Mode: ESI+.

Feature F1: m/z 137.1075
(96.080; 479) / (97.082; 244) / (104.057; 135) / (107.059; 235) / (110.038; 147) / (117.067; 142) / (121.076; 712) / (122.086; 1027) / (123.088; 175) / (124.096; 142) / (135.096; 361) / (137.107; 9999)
Composition C8H13N2+; not identified further. This scan alone may not settle the call. Eluted at 1.3 min.

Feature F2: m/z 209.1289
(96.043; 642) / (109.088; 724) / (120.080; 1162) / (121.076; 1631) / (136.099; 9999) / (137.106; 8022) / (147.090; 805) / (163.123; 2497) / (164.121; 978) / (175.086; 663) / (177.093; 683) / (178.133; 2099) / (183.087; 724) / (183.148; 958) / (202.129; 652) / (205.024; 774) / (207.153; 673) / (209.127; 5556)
Tentative composition C11H17N2O2+. Estimated probability 0.79. Eluted at 1.4 min.
Peak formulas, by exact mass: 209.127: C11H17N2O2+ (precursor) | 175.086: C10H11N2O+ (CH6O lost) | 163.123: C10H15N2+ (CH2O2 lost) | 121.076: C7H9N2+ (C4H8O2 lost) | 120.080: C8H10N+ (C3H7NO2 lost)

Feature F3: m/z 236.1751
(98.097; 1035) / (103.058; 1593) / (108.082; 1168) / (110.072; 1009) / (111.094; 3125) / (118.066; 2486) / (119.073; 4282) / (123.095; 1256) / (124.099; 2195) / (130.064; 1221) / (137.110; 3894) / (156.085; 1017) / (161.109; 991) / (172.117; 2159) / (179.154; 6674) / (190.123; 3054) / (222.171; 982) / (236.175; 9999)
Low-mass fragments fit 118.066 C8H8N+, 108.082 C7H10N+, 98.097 C6H12N+. Eluted at 2.2 min.

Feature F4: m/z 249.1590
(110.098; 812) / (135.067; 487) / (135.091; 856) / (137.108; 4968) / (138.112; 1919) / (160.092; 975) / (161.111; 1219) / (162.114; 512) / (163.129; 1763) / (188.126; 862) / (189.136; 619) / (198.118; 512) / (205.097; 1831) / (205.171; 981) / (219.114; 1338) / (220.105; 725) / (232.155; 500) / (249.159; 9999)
Precursor loses CO2 to 205.171. Low-mass fragments fit 137.108 C8H13N2+, 110.098 C7H12N+. Eluted at 2.4 min.

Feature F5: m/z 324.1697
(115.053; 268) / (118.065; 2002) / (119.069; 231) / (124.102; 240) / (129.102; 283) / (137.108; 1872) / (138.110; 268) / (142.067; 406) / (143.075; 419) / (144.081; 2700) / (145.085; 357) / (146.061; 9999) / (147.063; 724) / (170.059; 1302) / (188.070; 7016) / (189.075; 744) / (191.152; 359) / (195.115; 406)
Low-mass fragments fit 137.108 C8H13N2+, 118.065 C8H8N+. Eluted at 3.0 min.

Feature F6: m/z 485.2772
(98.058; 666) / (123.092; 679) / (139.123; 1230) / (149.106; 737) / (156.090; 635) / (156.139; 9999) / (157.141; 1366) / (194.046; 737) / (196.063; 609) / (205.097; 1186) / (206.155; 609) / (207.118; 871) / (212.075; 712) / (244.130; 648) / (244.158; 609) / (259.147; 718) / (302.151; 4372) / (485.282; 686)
Low-mass fragments fit 123.092 C7H11N2+. Eluted at 3.5 min.

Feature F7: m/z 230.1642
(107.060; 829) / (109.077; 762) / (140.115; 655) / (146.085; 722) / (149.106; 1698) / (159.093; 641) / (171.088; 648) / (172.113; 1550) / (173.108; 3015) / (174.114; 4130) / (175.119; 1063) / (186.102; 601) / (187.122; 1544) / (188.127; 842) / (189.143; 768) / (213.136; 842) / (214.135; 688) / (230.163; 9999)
Low-mass fragments fit 109.077 C6H9N2+. Eluted at 3.6 min.

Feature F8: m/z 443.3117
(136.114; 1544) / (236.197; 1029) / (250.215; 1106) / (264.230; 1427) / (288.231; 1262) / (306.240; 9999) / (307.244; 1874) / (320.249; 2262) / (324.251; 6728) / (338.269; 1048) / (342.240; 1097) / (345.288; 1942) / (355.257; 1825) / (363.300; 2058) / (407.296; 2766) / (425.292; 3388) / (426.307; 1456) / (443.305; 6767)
Not annotated. Eluted at 4.4 min.

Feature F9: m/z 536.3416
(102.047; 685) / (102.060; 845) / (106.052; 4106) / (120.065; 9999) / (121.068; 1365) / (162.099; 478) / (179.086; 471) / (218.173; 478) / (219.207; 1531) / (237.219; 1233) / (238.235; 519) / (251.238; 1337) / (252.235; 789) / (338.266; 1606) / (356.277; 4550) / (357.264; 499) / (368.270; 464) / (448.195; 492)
Tentative composition C26H50NO10+. This scan alone may not settle the call. Eluted at 4.5 min.

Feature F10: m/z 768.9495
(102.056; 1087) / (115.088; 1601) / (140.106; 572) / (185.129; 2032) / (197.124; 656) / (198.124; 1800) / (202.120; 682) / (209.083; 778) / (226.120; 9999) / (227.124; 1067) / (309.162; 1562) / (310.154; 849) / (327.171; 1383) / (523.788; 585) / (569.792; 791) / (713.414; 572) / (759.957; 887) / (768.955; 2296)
Low-mass fragments fit 115.088 C5H11N2O+, 102.056 C4H8NO2+. Eluted at 5.8 min.

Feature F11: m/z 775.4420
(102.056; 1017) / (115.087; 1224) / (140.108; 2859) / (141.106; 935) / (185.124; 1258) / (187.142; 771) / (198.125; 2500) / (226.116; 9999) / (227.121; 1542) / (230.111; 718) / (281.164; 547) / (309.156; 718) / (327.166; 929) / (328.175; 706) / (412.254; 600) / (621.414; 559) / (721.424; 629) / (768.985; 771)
Low-mass fragments fit 115.087 C5H11N2O+, 102.056 C4H8NO2+. Eluted at 6.0 min.

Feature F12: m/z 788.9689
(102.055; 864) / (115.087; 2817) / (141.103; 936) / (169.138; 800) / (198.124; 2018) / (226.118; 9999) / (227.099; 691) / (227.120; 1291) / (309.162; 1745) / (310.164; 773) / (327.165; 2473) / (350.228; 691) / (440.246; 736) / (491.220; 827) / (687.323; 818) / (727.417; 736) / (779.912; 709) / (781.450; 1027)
Low-mass fragments fit 115.087 C5H11N2O+, 102.055 C4H8NO2+. Eluted at 6.1 min.

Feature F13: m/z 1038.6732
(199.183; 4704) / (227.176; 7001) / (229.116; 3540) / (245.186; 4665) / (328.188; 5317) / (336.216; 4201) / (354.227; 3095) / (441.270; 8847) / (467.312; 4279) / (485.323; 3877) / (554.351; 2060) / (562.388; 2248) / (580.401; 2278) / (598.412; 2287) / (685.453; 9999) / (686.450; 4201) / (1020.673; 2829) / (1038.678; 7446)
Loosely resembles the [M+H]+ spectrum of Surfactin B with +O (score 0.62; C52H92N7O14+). Precursor loses H2O to 1020.673. Eluted at 6.3 min.

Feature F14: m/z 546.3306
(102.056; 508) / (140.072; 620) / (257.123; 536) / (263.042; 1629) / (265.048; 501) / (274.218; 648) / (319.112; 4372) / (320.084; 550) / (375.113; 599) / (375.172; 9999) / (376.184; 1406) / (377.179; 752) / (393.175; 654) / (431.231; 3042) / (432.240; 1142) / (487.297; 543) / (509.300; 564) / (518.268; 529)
Low-mass fragments fit 140.072 C7H10NO2+, 102.056 C4H8NO2+. Eluted at 6.9 min.

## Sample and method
Organism or sample type: Bacillus subtilis
Acquired on: maXis
Sample: strain: EA-CB0015; genotype: morphotype S
Title: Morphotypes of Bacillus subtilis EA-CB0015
Tags: Bacillus subtilis, Morphotype B. subtilis
